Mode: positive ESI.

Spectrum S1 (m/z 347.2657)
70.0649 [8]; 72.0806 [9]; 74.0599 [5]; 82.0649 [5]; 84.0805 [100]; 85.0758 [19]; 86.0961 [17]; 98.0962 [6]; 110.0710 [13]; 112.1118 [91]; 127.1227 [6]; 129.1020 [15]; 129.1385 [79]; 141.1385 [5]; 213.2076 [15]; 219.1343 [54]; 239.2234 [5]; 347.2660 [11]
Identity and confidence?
Tentative formulas, best first: C16H35N4O4+, score 0.40. Low-mass fragments fit 141.1385 C8H17N2+, 129.1385 C7H17N2+, 129.1020 C6H13N2O+, 127.1227 C7H15N2+, 112.1118 C7H14N+, 110.0710 C5H8N3+, 98.0962 C6H12N+, 86.0961 C5H12N+, 85.0758 C4H9N2+, 84.0805 C5H10N+, 72.0806 C4H10N+, 70.0649 C4H8N+. Commonly read as 86.0961 (leucine or isoleucine immonium), 84.0805 (lysine or pipecolate immonium), though other structures fit. Elutes at 41 s.

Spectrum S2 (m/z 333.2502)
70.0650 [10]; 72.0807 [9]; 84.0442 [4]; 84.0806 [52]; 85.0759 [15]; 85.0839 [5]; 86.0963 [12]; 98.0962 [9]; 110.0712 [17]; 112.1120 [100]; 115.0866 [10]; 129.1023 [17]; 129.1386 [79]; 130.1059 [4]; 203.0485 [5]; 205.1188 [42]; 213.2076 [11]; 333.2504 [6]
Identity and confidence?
Tentative formulas, best first: C15H33N4O4+, score 0.36. Low-mass fragments fit 129.1386 C7H17N2+, 129.1023 C6H13N2O+, 115.0866 C5H11N2O+, 112.1120 C7H14N+, 110.0712 C5H8N3+, 98.0962 C6H12N+, 86.0963 C5H12N+, 85.0759 C4H9N2+, 84.0806 C5H10N+, 72.0807 C4H10N+, 70.0650 C4H8N+. Commonly read as 110.0712 (histidine immonium), 84.0806 (lysine or pipecolate immonium), though other structures fit. Elutes at 42 s.

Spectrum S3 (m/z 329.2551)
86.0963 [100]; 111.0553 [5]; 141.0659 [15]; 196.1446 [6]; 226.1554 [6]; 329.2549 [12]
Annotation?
Best ion formula, uncertain: C16H33N4O3+. Confidence 0.56. Elutes at 43 s.
Peak formulas, by exact mass: 329.2549: C16H33N4O3+ (precursor); 226.1554: C11H20N3O2+; 196.1446: C10H18N3O+; 141.0659: C6H9N2O2+; 111.0553: C5H7N2O+; 86.0963: C5H12N+

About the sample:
Sample origin: Escherichia coli
Mass spectrometer: Orbitrap ID-X
Medium: LB
Method: Orbitrap ID-X LC-MS/MS
Extract: XAD resin
Title: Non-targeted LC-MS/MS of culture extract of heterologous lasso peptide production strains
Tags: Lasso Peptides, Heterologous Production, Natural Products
